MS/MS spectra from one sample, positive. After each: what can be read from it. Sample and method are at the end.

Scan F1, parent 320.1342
mz[85.0285]=0.144 [C4H5O2+],mz[97.0292]=0.037,mz[123.0440]=0.221 [C7H7O2+],mz[125.0234]=1.000 [C6H5O3+],mz[127.0397]=0.036,mz[141.0546]=0.237 [C7H9O3+],mz[143.0340]=0.581 [C6H7O4+],mz[145.0502]=0.053 [C6H9O4+],mz[159.0664]=0.039,mz[185.0437]=0.038
-> Best ion formula, uncertain: C13H22NO8+. RT = 0.5 min

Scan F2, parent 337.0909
mz[139.0768]=0.281,mz[141.0930]=0.111,mz[177.0526]=1.000 [C8H10NaO3+],mz[224.9440]=0.049,mz[232.7837]=0.063,mz[337.0893]=0.541 [C14H18NaO8+ precursor]
-> Ion C14H18NaO8+, likely [M+Na]+ of C14H18O8; structure open. A better scan would help confirm this. RT = 1.2 min

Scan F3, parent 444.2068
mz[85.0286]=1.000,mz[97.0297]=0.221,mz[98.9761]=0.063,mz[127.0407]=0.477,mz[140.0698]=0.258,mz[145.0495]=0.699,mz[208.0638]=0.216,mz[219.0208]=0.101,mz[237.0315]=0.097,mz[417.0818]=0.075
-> By mass alone: 145.0495 C6H9O4+, 85.0286 C4H5O2+. RT = 1.3 min

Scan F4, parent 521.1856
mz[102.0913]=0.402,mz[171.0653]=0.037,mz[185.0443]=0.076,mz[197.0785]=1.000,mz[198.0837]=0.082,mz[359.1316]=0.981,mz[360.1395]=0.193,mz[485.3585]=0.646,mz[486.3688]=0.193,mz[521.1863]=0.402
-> Neutral losses: C6H10O5 to 359.1316, C12H20O10 to 197.0785. By mass alone: 102.0913 C5H12NO+. RT = 1.6 min

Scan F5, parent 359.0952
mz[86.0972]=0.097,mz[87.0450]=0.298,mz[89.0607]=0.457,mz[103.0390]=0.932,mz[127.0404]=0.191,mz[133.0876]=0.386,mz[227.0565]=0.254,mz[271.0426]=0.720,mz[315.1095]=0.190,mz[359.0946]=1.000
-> By mass alone: 103.0390 C4H7O3+. RT = 1.8 min

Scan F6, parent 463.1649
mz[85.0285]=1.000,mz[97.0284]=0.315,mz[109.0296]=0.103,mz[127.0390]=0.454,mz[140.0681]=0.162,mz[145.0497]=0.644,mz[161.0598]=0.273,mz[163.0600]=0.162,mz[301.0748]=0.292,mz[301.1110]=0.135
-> Neutral losses: C6H10O5 to 301.1110. By mass alone: 145.0497 C6H9O4+, 127.0390 C6H7O3+, 97.0284 C5H5O2+, 85.0285 C4H5O2+. RT = 1.9 min

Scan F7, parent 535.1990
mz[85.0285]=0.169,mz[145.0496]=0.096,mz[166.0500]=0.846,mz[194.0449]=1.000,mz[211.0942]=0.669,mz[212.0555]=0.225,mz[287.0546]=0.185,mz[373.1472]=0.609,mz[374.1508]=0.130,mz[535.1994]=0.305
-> Neutral losses: C6H10O5 to 373.1472, C12H20O10 to 211.0942. By mass alone: 145.0496 C6H9O4+, 85.0285 C4H5O2+. RT = 2.0 min

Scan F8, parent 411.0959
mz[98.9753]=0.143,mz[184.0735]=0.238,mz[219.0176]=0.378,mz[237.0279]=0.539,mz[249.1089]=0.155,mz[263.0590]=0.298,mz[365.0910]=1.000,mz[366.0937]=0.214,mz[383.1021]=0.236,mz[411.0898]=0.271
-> Neutral losses: CO to 383.1021, CH2O2 to 365.0910. RT = 2.1 min

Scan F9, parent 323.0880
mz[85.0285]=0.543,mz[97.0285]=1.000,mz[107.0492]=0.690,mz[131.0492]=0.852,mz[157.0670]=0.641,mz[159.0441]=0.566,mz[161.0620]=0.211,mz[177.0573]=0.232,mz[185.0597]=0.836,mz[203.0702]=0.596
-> Candidate ion formulas, none certain: C14H15N2O7+ 0.66. If right, neutral C14H14N2O7, [M+H]+. If C14H15N2O7+: assigned ions: 203.0702 C12H11O3+, 185.0597 C12H9O2+, 159.0441 C10H7O2+, 131.0492 C9H7O+, 107.0492 C7H7O+, 97.0285 C5H5O2+, 85.0285 C4H5O2+. RT = 2.2 min

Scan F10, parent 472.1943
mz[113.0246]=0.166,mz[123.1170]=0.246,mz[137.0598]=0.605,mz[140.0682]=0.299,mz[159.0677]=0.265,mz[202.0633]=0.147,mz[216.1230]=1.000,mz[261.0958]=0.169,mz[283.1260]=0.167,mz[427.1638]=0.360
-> By mass alone: 123.1170 C9H15+. RT = 2.3 min

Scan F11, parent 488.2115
mz[85.0285]=0.408 [C4H5O2+],mz[103.0400]=0.438,mz[109.0292]=0.085 [C6H5O2+],mz[127.0390]=0.713 [C6H7O3+],mz[140.0682]=1.000,mz[145.0495]=0.417 [C6H9O4+],mz[147.0804]=0.332 [C10H11O+],mz[163.0603]=0.341 [C6H11O5+],mz[325.1656]=0.063 [C17H25O6+],mz[347.0966]=0.252 [C14H19O10+]
-> Ion C22H34NO11+, likely [M+NH4]+ of C22H30O11; structure open. RT = 2.7 min.
Candidates for C22H30O11 [M+NH4]+, with the chance of each: C=CCc1ccc(OC2OC(COC(=O)CC(C)(O)CC(=O)O)C(O)C(O)C2O)c(OC)c1 (in silico) (0.15) | not listed (0.85)

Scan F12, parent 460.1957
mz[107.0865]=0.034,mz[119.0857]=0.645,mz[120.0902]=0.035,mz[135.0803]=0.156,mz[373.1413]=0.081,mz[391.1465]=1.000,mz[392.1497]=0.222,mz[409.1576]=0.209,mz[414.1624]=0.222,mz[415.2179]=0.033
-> By mass alone: 135.0803 C9H11O+, 119.0857 C9H11+. RT = 4.8 min

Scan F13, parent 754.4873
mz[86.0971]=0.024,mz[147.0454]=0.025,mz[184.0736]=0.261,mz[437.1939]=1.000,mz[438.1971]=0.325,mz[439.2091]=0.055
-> Candidate ion formulas, none certain: C37H73NO12P+ 0.54. If C37H73NO12P+: fragment formulas: 439.2091 C19H36O9P+, 437.1939 C19H34O9P+, 184.0736 C5H15NO4P+. RT = 4.9 min

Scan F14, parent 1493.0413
mz[86.0965]=0.190 [C5H12N+],mz[124.9999]=0.056 [C2H6O4P+],mz[146.9818]=0.206,mz[184.0734]=1.000 [C5H15NO4P+],mz[185.0767]=0.034,mz[597.4863]=0.029,mz[780.5511]=0.042,mz[782.5684]=0.052,mz[805.5532]=0.030,mz[806.5656]=0.045
-> Likely the lipid PE 36:5 (C41H72NO8P, [2M+NH4]+). This ion alone may not settle the call. RT = 5.6 min

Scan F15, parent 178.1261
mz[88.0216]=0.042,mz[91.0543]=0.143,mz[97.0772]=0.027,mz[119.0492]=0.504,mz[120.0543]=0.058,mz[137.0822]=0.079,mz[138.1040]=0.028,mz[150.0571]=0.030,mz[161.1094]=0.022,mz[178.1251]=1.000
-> Not annotated. RT = 6.3 min

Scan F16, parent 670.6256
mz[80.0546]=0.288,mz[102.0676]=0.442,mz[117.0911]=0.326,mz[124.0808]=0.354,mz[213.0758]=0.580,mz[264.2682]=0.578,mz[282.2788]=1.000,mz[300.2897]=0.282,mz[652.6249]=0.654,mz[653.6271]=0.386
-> By mass alone: 117.0911 C6H13O2+. RT = 6.6 min

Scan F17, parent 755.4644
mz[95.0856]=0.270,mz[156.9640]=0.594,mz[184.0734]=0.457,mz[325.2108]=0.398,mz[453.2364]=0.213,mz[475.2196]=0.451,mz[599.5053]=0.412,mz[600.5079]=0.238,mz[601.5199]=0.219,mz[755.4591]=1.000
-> By mass alone: 95.0856 C7H11+. RT = 6.9 min

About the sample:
Organism or sample type: Zea mays with Bacillus subtilis
Mass spectrometer: Q-Exactive
Preparation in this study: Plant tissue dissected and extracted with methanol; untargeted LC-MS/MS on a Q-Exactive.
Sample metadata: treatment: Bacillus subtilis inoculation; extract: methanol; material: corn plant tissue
Study: Corn-Bacillus Interaction V
Tags: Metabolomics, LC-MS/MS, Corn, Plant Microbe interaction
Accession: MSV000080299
